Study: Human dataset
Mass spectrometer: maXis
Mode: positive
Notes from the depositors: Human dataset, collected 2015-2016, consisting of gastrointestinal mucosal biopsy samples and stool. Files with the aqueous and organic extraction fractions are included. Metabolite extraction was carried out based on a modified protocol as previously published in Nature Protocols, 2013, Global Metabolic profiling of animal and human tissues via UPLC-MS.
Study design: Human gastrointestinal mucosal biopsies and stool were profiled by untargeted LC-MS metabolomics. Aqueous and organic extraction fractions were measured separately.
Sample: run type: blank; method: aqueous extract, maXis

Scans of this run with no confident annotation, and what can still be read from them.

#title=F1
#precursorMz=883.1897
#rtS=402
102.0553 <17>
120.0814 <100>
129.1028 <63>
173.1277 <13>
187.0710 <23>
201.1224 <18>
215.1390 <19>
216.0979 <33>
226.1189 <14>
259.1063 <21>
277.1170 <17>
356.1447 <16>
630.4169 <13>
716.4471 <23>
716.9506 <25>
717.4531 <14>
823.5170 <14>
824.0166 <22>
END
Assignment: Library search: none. No confident formula. Low-mass fragments fit 102.0553 C4H8NO2+.

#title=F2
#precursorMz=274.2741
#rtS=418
98.9874 <2>
99.9866 <1>
102.0913 <5> "C5H12NO+"
103.0973 <2>
106.0851 <9> "C4H12NO2+"
144.0937 <1>
157.9829 <1>
167.9157 <2>
173.9473 <2>
174.8477 <1>
188.9716 <1>
199.9297 <1>
206.9809 <1>
212.2394 <2>
230.2492 <6> "C14H32NO+ (loss of C2H4O)"
256.2636 <18> "C16H34NO+ (loss of H2O)"
257.2704 <6>
274.2737 <100> "C16H36NO2+ (precursor)"
END
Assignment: Ion formula probably C16H36NO2+. Estimated probability 0.87.
Chance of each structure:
  Palmitic acid, CCCCCCCCCCCCCCCC(=O)O as [M+NH4]+, p=24%
  Lauryldiethanolamine, CCCCCCCCCCCCN(CCO)CCO as [M+H]+, p=5%
  other, p=71%

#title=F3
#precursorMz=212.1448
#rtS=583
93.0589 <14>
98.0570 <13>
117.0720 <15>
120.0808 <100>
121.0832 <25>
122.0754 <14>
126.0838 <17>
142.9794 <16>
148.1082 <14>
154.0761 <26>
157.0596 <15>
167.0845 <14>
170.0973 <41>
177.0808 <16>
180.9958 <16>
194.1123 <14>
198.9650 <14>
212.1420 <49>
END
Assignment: Ion formula probably C15H18N+. A better scan would help confirm this. Much of the strong signal is not assigned to this ion.

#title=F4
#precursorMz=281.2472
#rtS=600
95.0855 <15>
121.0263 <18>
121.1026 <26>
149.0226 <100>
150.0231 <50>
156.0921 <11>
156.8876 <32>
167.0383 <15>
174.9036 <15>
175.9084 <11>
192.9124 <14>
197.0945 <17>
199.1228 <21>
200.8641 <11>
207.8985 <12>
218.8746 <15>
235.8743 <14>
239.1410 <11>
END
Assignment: Ion formula probably C18H33O2+. A better scan would help confirm this. Much of the strong signal is not assigned to this ion.

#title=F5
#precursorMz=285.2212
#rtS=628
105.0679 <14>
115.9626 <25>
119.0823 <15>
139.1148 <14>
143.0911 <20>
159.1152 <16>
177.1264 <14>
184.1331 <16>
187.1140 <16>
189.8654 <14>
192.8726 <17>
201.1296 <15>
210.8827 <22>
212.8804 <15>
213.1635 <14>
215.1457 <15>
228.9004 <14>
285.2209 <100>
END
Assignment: Ion formula probably C20H29O+. Much of the strong signal is not assigned to this ion.

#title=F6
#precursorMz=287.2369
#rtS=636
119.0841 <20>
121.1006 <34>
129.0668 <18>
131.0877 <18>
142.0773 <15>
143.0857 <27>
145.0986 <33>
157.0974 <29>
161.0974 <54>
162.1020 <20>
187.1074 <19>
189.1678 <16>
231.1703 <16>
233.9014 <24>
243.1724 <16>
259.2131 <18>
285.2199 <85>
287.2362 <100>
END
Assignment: Composition C20H31O+; not identified further. Much of the strong signal is not assigned to this ion.

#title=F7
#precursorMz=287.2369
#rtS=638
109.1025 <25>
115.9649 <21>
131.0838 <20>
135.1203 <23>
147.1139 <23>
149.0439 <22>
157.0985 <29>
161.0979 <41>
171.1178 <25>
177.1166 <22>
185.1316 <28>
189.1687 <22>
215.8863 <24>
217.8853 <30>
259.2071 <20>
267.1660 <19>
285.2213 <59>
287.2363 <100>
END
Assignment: Ion formula probably C20H31O+. Much of the strong signal is not assigned to this ion.

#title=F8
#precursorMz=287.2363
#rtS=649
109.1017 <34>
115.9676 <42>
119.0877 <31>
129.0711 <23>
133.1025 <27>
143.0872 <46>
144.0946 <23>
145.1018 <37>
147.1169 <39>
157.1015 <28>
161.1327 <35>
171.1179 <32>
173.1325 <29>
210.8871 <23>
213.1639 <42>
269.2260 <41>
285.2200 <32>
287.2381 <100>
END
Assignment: Composition C20H31O+; not identified further.

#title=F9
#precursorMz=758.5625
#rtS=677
98.9913 <9>
110.0696 <11>
120.0824 <10>
125.0029 <8>
129.1324 <10>
133.0835 <9>
164.9998 <9>
168.0702 <8>
170.0655 <12>
173.1381 <10>
184.0725 <100> "C5H15NO4P+"
214.9548 <8>
300.0531 <10>
349.2755 <9>
453.1491 <8>
535.0034 <9>
575.3834 <9>
576.6385 <9>
END
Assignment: A weak lead: PC 34:2, C42H80NO8P, [M+H]+. Estimated probability 0.58.

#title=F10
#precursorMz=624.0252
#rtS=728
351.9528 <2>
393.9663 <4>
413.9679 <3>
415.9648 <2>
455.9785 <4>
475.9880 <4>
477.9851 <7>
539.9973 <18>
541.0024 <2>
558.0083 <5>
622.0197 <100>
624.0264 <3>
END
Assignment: Likely inorganic or metal-containing ion. A better scan would help confirm this. Estimated probability 0.67.

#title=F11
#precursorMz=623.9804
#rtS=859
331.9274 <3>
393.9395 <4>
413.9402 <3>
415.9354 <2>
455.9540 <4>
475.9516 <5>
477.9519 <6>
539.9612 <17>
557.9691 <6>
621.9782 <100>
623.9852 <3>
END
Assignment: Likely inorganic or metal-containing ion. Estimated probability 0.80.

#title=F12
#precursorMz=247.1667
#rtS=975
107.0598 <8> "C6H7N2+"
124.0874 <100> "C6H10N3+"
125.0894 <11>
147.0893 <3>
148.0875 <37> "C8H10N3+ (loss of C4H9N3)"
149.0896 <4>
165.1133 <14> "C8H13N4+ (loss of C4H6N2)"
189.1112 <4>
245.1809 <2>
END
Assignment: Ion formula probably C12H19N6+. Estimated probability 0.74.

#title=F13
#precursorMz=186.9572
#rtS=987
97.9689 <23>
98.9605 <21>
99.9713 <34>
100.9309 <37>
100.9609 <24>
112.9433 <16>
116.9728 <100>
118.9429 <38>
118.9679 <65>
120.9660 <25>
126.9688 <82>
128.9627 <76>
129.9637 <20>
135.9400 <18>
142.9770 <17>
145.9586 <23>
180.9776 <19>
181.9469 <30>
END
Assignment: Likely inorganic or metal-containing ion. A better scan would help confirm this. Estimated probability 0.78.

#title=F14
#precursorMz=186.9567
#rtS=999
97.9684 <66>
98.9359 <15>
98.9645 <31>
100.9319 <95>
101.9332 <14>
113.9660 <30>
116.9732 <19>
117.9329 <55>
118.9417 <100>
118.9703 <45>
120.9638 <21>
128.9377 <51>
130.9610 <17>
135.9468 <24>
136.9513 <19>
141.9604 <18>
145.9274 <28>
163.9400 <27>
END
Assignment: Likely inorganic or metal-containing ion. A better scan would help confirm this. Estimated probability 0.76.

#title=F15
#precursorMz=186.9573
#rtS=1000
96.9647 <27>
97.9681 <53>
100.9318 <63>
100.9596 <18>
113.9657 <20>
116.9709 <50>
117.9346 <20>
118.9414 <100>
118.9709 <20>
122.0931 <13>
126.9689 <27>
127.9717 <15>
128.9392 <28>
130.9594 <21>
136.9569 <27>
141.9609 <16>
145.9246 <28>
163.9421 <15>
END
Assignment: Likely inorganic or metal-containing ion. A better scan would help confirm this. Estimated probability 0.75.

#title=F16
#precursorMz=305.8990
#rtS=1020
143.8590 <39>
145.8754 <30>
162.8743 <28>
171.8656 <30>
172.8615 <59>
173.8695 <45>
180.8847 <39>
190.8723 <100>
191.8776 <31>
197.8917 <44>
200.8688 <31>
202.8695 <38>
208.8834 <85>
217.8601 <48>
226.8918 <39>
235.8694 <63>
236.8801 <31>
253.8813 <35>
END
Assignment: Likely inorganic or metal-containing ion. Estimated probability 0.80.
